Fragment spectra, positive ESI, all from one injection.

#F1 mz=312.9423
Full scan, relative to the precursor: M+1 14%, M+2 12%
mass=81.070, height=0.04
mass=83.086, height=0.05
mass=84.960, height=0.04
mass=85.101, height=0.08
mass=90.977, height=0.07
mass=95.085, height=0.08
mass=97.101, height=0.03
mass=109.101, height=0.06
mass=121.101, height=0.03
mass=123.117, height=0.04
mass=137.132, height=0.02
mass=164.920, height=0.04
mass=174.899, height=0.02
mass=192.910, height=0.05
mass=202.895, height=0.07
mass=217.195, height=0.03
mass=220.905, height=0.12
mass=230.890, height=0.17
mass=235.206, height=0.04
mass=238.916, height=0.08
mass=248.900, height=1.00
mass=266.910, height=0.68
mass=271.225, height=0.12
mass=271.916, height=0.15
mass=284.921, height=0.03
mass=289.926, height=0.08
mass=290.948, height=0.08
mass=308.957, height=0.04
By mass alone: 109.101 C8H13+, 95.085 C7H11+, 85.101 C6H13+, 83.086 C6H11+. tR 0.1 min. Energy setting: 25.

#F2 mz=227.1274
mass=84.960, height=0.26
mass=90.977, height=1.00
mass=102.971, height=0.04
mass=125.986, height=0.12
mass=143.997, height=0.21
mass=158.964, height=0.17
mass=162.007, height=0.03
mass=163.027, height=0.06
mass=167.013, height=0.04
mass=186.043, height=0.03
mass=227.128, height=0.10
Tentative composition C12H19O4+. This spectrum alone may not be enough to confirm it. Some main peaks are unassigned, so the spectrum may be mixed. The spectrum may be mixed. tR 0.4 min. Energy setting: 25.

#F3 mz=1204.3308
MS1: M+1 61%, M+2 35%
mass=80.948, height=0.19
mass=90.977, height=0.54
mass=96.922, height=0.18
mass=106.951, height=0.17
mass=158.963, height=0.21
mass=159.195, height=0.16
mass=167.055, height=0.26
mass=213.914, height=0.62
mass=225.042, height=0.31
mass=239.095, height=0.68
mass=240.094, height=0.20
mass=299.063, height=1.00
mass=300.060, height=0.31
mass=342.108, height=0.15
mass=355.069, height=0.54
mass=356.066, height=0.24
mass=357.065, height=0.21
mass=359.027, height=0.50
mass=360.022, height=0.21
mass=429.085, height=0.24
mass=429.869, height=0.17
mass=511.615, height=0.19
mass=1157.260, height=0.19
Likely siloxane background ion. tR 0.3 min. Energy setting: 25.

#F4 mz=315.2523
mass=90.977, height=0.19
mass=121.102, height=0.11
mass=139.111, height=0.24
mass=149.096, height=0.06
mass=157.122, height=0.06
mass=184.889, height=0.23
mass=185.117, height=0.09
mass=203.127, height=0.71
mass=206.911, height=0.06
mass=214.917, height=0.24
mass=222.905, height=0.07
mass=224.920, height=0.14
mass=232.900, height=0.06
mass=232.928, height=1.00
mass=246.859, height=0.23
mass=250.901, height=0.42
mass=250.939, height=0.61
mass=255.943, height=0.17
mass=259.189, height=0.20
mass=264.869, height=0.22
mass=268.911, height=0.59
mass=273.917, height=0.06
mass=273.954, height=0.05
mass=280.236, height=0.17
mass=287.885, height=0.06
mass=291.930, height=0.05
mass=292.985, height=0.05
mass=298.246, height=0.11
Ion formula C18H35O4+; adduct and structure open. Some main peaks are unassigned, so the spectrum may be mixed. The spectrum may be mixed. tR 0.4 min. Energy setting: 25.

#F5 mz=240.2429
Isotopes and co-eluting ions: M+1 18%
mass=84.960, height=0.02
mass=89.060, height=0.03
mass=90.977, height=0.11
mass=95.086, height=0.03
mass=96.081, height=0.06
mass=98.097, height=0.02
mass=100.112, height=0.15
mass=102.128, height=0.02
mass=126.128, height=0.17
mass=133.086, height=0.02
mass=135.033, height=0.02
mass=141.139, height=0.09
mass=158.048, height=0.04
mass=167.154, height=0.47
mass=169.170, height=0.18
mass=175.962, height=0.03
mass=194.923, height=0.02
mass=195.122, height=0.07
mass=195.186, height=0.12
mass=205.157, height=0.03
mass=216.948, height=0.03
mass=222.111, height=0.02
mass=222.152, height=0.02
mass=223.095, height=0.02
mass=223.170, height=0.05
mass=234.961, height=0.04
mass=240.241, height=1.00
Tentative formulas, best first: C14H30N3+ (55% of fragment height). If right, neutral C14H29N3, [M+H]+. Under C14H30N3+: fragments: 195.186 C12H23N2+, 169.170 C10H21N2+, 167.154 C10H19N2+, 141.139 C8H17N2+, 126.128 C8H16N+, 102.128 C6H16N+, 100.112 C6H14N+, 98.097 C6H12N+, 96.081 C6H10N+, 95.086 C7H11+. Precursor loses C2H7N to 195.186. tR 0.1 min. Energy setting: 25.

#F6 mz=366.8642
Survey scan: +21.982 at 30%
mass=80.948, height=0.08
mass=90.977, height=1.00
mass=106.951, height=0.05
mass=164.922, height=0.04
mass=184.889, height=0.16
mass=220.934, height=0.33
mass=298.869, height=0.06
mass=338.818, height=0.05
Likely inorganic or metal-containing ion. tR 0.1 min. Energy setting: 25.

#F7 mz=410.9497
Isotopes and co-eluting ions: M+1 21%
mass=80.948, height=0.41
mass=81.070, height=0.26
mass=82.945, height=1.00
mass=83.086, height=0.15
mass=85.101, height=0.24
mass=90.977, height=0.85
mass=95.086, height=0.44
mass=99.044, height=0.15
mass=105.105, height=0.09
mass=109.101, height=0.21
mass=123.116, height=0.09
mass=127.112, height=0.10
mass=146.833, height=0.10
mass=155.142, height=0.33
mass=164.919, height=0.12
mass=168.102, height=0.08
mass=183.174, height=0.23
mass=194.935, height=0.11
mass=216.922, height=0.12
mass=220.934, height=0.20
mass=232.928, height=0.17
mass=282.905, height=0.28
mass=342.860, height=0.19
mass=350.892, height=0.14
By mass alone: 127.112 C8H15O+, 109.101 C8H13+, 99.044 C5H7O2+, 95.086 C7H11+, 85.101 C6H13+, 83.086 C6H11+, 81.070 C6H9+. tR 0.4 min. Energy setting: 25.

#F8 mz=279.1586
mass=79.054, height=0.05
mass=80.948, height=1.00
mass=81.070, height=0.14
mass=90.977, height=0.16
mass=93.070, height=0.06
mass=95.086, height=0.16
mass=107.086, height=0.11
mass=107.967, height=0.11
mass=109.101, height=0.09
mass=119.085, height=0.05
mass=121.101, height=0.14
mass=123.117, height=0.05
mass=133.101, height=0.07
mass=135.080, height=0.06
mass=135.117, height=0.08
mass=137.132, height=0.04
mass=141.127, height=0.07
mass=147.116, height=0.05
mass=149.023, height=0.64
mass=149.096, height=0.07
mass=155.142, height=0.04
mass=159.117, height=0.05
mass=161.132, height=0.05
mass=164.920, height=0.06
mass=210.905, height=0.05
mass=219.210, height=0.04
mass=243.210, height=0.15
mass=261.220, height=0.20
Ion formula C16H23O4+; adduct and structure open. The spectrum may be mixed. tR 0.2 min. Energy setting: 25.

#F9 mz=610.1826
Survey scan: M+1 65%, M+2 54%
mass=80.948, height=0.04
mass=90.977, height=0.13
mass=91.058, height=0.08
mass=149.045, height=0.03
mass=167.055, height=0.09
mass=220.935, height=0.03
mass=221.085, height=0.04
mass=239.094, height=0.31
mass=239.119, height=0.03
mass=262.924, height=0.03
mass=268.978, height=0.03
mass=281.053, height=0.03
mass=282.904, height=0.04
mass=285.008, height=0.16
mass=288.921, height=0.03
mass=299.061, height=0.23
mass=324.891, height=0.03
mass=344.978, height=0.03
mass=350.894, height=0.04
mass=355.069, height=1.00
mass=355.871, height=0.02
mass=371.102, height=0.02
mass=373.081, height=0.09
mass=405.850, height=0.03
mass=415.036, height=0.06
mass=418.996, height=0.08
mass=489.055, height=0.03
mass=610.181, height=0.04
Likely siloxane background ion. tR 0.2 min. Energy setting: 25.

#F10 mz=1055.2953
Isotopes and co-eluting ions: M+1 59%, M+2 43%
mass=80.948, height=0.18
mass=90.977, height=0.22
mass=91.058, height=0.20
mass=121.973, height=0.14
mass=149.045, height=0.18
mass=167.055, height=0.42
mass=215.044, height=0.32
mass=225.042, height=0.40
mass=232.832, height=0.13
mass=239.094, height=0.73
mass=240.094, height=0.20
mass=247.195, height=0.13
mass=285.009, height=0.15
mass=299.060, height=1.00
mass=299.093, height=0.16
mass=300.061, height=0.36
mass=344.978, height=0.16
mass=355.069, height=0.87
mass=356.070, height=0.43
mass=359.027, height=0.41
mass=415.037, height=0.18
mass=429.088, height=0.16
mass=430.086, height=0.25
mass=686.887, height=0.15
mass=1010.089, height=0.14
Likely siloxane background ion. tR 0.1 min. Energy setting: 25.

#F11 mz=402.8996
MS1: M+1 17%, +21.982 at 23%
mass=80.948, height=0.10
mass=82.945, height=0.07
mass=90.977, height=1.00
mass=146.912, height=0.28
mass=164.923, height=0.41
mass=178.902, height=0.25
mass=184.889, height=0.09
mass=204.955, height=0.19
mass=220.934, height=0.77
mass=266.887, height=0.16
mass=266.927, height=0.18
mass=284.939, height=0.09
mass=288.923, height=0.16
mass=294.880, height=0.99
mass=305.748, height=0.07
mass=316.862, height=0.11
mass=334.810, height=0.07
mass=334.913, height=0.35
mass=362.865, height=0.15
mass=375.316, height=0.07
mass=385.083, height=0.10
Likely inorganic or metal-containing ion. tR 0.1 min. Energy setting: 25.

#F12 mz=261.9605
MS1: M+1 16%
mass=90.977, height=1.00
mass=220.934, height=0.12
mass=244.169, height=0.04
Likely inorganic or metal-containing ion. tR 0.4 min. Energy setting: 25.

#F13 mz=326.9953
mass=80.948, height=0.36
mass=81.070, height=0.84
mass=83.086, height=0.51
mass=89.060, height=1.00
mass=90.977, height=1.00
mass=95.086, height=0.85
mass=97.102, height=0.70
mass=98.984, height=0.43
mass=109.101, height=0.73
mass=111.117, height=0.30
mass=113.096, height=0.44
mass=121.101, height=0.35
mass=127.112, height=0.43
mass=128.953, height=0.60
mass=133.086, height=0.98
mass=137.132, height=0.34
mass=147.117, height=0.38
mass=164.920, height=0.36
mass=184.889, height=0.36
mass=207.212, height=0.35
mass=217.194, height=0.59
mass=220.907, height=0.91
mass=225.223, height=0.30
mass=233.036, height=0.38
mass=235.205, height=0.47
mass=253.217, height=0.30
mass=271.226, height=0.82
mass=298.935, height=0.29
By mass alone: 121.101 C9H13+, 113.096 C7H13O+, 111.117 C8H15+, 109.101 C8H13+, 97.102 C7H13+, 95.086 C7H11+, 83.086 C6H11+, 81.070 C6H9+. The spectrum may be mixed. tR 0.1 min. Energy setting: 25.

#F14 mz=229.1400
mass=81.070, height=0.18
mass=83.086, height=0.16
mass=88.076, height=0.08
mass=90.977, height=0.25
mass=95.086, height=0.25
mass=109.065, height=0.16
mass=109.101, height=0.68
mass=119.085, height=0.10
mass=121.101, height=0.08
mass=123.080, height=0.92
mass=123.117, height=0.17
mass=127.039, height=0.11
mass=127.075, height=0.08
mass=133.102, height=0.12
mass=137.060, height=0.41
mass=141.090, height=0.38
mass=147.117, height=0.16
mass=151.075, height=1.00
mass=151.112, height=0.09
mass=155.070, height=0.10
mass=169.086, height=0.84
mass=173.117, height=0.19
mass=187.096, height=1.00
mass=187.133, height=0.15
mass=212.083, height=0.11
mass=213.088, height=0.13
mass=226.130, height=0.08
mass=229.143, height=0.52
By mass alone: 173.117 C9H17O3+. tR 0.3 min. Energy setting: 25.

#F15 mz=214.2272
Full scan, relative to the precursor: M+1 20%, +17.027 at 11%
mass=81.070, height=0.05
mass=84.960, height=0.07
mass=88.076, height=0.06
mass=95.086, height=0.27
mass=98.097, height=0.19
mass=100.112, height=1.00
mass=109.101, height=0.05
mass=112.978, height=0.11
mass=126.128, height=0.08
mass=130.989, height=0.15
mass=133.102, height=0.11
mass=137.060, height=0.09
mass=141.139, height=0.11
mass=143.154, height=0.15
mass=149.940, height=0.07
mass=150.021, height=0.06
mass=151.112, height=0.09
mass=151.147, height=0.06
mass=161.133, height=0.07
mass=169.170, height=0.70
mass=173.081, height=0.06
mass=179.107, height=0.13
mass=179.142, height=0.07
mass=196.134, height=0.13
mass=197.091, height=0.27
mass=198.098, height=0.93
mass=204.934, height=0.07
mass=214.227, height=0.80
Tentative composition C12H28N3+. tR 0.2 min. Energy setting: 25.
Peak assignments: 81.070 C6H9+; 95.086 C7H11+; 98.097 C6H12N+; 100.112 C6H14N+; 109.101 C8H13+; 126.128 C8H16N+; 141.139 C8H17N2+; 143.154 C8H19N2+; 169.170 C10H21N2+; 214.227 C12H28N3+ (precursor)

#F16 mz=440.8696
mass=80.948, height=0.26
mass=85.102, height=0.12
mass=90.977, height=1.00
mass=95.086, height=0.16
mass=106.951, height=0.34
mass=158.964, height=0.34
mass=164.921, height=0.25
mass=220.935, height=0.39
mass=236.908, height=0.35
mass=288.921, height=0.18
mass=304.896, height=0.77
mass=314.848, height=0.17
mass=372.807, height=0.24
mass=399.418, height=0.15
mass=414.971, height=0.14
Likely inorganic or metal-containing ion. tR 0.5 min. Energy setting: 25.

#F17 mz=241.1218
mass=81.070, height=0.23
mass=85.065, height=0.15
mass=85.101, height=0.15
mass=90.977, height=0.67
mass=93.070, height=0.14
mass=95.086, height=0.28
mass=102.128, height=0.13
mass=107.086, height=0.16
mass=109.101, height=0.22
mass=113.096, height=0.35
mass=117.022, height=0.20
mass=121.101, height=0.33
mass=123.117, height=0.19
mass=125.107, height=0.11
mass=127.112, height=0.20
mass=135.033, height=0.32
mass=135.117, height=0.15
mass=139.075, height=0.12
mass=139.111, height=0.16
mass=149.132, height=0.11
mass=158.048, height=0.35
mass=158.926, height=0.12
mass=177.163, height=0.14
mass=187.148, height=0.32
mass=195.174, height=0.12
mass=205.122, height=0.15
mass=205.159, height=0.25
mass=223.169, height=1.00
By mass alone: 149.132 C11H17+, 135.117 C10H15+, 125.107 C7H13N2+, 121.101 C9H13+, 109.101 C8H13+, 107.086 C8H11+, 102.128 C6H16N+, 95.086 C7H11+, 93.070 C7H9+, 85.101 C6H13+, 85.065 C5H9O+, 81.070 C6H9+. The spectrum may be mixed. tR 0.2 min. Energy setting: 25.

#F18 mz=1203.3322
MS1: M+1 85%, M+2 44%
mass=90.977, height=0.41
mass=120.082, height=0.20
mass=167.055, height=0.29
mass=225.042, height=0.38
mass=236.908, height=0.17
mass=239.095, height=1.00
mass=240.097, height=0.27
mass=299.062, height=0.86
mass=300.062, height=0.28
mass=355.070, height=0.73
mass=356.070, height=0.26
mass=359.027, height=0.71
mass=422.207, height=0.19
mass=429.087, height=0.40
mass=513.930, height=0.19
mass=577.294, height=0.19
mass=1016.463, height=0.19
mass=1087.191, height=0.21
Likely siloxane background ion. tR 0.1 min. Energy setting: 25.

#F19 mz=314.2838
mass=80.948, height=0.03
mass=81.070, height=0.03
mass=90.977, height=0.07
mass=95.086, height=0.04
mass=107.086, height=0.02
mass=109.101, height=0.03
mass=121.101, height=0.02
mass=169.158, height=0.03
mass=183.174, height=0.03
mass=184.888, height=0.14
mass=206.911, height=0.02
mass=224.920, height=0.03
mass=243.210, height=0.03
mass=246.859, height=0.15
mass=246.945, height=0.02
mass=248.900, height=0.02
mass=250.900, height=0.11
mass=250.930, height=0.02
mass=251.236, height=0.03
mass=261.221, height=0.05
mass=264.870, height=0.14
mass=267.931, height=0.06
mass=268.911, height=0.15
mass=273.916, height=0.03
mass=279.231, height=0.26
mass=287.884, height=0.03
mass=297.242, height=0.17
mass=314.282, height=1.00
By mass alone: 121.101 C9H13+, 109.101 C8H13+, 107.086 C8H11+, 95.086 C7H11+, 81.070 C6H9+. The spectrum may be mixed. tR 0.2 min. Energy setting: 25.

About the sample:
Sample origin: Homo sapiens
MS platform: ABI Sciex 6600 TripleTOF
This injection: material: Cultured cells; strain: PLC/PRF/5 (PLC) hepatocellular carcinoma cell line; genotype: circLARP2 knockout; chromatography: HILIC; ACQUITY UPLC BEH Amide (100 x 2.1mm,1.7um)
Title: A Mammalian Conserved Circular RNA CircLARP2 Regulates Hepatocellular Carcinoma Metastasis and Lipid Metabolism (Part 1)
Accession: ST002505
